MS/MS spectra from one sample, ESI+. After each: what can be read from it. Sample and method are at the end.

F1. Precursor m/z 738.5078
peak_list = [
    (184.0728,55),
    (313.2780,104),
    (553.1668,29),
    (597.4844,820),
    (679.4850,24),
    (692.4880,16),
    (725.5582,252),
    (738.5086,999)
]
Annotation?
The ion is C41H73NO8P+. RT = 6.0 min

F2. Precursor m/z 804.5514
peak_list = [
    (146.9827,12,"C2H5NaO4P+"),
    (599.5011,22),
    (621.4840,144),
    (745.4763,167,"C41H71NaO8P+ loss of C3H9N"),
    (804.5516,999,"C44H80NNaO8P+ (precursor)")
]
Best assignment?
Ion C44H80NNaO8P+, likely [M+Na]+ of C44H80NO8P; structure open. RT = 6.0 min

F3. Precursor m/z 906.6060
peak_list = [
    (629.5186,73,"C40H69O5+"),
    (629.5638,585),
    (806.5838,402,"C46H80NO10+"),
    (807.5731,786,"C43H84O11P+ loss of C4H5NO2"),
    (846.5291,85),
    (862.5415,86,"C44H81NO13P+ loss of C3H8"),
    (889.5850,999,"C47H86O13P+ loss of NH3")
]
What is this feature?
The ion is C47H89NO13P+. Likely class: Glycerophospholipids. This scan alone may not settle the call. RT = 6.1 min

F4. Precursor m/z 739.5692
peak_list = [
    (556.5071,192),
    (598.4883,7),
    (598.5061,8),
    (599.4918,6),
    (680.5006,267,"C37H72NNaO6P+ loss of C3H9N"),
    (739.5715,999,"C40H81N2NaO6P+ (precursor)")
]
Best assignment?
Ion C40H81N2NaO6P+, likely [M+Na]+ of C40H81N2O6P; structure open. RT = 6.1 min

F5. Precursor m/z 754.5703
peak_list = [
    (125.0034,5),
    (184.0733,244,"C5H15NO4P+"),
    (313.2663,17),
    (571.4800,19),
    (579.5284,13),
    (579.5406,8),
    (599.5048,81,"C39H67O4+"),
    (599.5239,20),
    (613.5117,39),
    (711.4373,7),
    (754.5734,999,"C43H81NO7P+ (precursor)")
]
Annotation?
Tentative composition C43H81NO7P+. RT = 6.4 min

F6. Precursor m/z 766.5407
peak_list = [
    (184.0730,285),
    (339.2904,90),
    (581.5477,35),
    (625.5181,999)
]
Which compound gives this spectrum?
The ion is C43H77NO8P+. RT = 6.4 min

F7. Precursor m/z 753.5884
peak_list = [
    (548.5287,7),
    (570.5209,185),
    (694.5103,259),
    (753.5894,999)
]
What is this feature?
The ion is C41H83N2NaO6P+. RT = 6.5 min

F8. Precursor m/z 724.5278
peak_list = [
    (203.1793,26,"C15H23+"),
    (266.2845,32,"C18H36N+"),
    (269.2266,16),
    (279.2693,21,"C19H35O+"),
    (361.2748,451,"C23H37O3+"),
    (364.2615,273,"C18H39NO4P+"),
    (438.3000,13),
    (484.2819,38,"C25H43NO6P+"),
    (583.5112,137,"C39H67O3+"),
    (706.5128,27),
    (724.5275,999,"C41H75NO7P+ (precursor)")
]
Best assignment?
Tentatively the lipid PE O-36:5 (C41H74NO7P, [M+H]+). RT = 6.6 min

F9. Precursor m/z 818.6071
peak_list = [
    (184.0733,222,"C5H15NO4P+"),
    (760.5828,387,"C46H81O6P+•"),
    (818.6061,999,"C48H85NO7P+ (precursor)")
]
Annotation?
Probably PC O-40:7, C48H84NO7P, as [M+H]+. RT = 6.7 min

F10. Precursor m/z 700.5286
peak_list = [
    (266.2847,28,"C18H36N+"),
    (279.2707,21),
    (337.2748,593,"C21H37O3+"),
    (364.2623,282),
    (438.2984,14),
    (460.2854,37,"C23H43NO6P+"),
    (559.5104,167,"C37H67O3+"),
    (682.5093,27),
    (700.5264,999,"C39H75NO7P+ (precursor)")
]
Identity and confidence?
Tentatively the lipid PE O-34:3 (C39H74NO7P, [M+H]+). RT = 6.7 min

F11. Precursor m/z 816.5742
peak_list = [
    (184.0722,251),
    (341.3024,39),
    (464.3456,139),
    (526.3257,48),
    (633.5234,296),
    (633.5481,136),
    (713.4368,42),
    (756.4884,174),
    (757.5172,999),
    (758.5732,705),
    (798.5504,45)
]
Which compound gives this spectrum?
Tentative composition C44H83NO10P+. This spectrum alone may not be enough to confirm it. RT = 6.8 min

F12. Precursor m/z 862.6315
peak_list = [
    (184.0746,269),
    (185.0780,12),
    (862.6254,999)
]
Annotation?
Tentative composition C48H90NNaO8P+. This ion alone may not settle the call. RT = 6.9 min

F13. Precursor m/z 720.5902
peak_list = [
    (124.9978,7),
    (184.0737,259,"C5H15NO4P+"),
    (579.5361,139,"C37H71O4+"),
    (718.2744,6),
    (720.5914,999,"C40H83NO7P+ (precursor)")
]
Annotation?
Probably PC O-32:0, C40H82NO7P, as [M+H]+. RT = 7.1 min

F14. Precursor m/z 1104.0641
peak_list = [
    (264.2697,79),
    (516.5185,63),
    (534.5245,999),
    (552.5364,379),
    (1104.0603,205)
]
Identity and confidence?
Tentative composition C70H139N2O6+. Some main peaks are unassigned, so the spectrum may be mixed. RT = 7.1 min

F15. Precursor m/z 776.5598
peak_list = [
    (184.0724,15),
    (294.3221,8),
    (307.2997,17,"C21H39O+"),
    (385.2746,308,"C25H37O3+"),
    (392.2934,174),
    (508.2893,12),
    (635.5372,107),
    (758.5666,13),
    (776.5585,999,"C45H79NO7P+ (precursor)")
]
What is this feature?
Tentatively the lipid PE O-40:7 (C45H78NO7P, [M+H]+). RT = 7.2 min

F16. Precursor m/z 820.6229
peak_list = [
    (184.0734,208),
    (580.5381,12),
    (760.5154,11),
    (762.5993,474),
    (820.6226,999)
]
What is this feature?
Tentative composition C48H87NO7P+. This scan alone may not settle the call. RT = 7.2 min

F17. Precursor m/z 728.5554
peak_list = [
    (294.3167,29,"C20H40N+"),
    (307.2996,22,"C21H39O+"),
    (337.2733,388,"C21H37O3+"),
    (339.2919,23),
    (392.2931,227),
    (448.3269,8),
    (460.2852,40,"C23H43NO6P+"),
    (462.3098,8),
    (466.3219,11),
    (587.5400,130,"C39H71O3+"),
    (710.5657,11),
    (728.5598,999,"C41H79NO7P+ (precursor)")
]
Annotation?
Tentatively the lipid PE O-36:3 (C41H78NO7P, [M+H]+). RT = 7.3 min

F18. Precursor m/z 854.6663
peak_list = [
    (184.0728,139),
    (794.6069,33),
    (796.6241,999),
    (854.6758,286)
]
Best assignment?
Tentative composition C47H94NNaO8P+. This ion alone may not settle the call. RT = 7.4 min

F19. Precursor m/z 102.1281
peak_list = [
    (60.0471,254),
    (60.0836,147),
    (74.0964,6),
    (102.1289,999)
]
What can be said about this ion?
Tentative composition C6H16N+. RT = 7.4 min

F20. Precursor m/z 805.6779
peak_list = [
    (143.1528,21),
    (184.0735,229,"C5H15NO4P+"),
    (387.2892,13,"C25H39O3+"),
    (413.2572,19),
    (414.2703,58),
    (415.2719,41),
    (616.6071,18),
    (621.4835,24,"C34H70O7P+"),
    (622.4831,29,"C33H69NO7P+"),
    (622.6077,23),
    (664.5760,14),
    (746.4912,73),
    (746.5963,38),
    (746.6237,18),
    (763.5781,15),
    (776.0899,22),
    (799.6655,16),
    (805.6759,999,"C45H94N2O7P+ (precursor)")
]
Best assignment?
Tentatively the lipid PC O-37:1 (C45H90NO7P, [M+NH4]+). RT = 7.5 min

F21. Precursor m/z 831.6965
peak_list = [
    (184.0737,217,"C5H15NO4P+"),
    (648.5003,7),
    (773.6536,223,"C44H90N2O6P+ loss of C3H6O"),
    (831.6960,999,"C47H96N2O7P+ (precursor)")
]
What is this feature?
Tentative composition C47H96N2O7P+. This ion alone may not settle the call. RT = 7.5 min

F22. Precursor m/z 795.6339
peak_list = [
    (132.1389,5),
    (146.9877,5),
    (184.0708,23),
    (612.5692,114),
    (612.6046,5),
    (654.5771,6),
    (735.5274,6),
    (736.5627,185,"C41H80NNaO6P+ loss of C3H9N"),
    (795.6307,999,"C44H89N2NaO6P+ (precursor)")
]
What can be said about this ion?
Ion C44H89N2NaO6P+, likely [M+Na]+ of C44H89N2O6P; structure open. Likely class: Sphingolipids. This scan alone may not settle the call. RT = 7.6 min

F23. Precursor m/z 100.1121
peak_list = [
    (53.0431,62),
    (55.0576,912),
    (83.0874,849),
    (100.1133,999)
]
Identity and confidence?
The ion is C6H14N+. RT = 7.6 min

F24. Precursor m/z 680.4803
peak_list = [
    (439.2052,67,"C26H32O4P+"),
    (495.2675,240,"C30H40O4P+"),
    (551.3283,273,"C34H48O4P+"),
    (607.3920,358,"C38H56O4P+ loss of C4H11N"),
    (663.4539,999,"C42H64O4P+ loss of NH3"),
    (680.4829,144,"C42H67NO4P+ (precursor)")
]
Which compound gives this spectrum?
Likely Tris(2,4-di-tert-butylphenyl)phosphate, CC(C)(C)c1ccc(OP(=O)(Oc2ccc(C(C)(C)C)cc2C(C)(C)C)Oc2ccc(C(C)(C)C)cc2C(C)(C)C)c(C(C)(C)C)c1 (C42H63O4P, [M+NH4]+). RT = 7.6 min.
Structure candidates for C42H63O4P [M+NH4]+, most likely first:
  73% Tris(2,4-di-tert-butylphenyl)phosphate, CC(C)(C)c1ccc(OP(=O)(Oc2ccc(C(C)(C)C)cc2C(C)(C)C)Oc2ccc(C(C)(C)C)cc2C(C)(C)C)c(C(C)(C)C)c1
  4% tris(3,5-ditert-butylphenyl) phosphate, CC(C)(C)c1cc(OP(=O)(Oc2cc(C(C)(C)C)cc(C(C)(C)C)c2)Oc2cc(C(C)(C)C)cc(C(C)(C)C)c2)cc(C(C)(C)C)c1
  23% other

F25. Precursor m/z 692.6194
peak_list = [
    (83.0855,7),
    (100.1127,229,"C6H14N+"),
    (319.1996,77),
    (320.1988,21),
    (495.2640,26),
    (632.4717,49),
    (692.6213,999,"C43H82NO5+ (precursor)")
]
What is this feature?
Ion C43H82NO5+, likely [M+H]+ of C43H81NO5; structure open. RT = 7.6 min

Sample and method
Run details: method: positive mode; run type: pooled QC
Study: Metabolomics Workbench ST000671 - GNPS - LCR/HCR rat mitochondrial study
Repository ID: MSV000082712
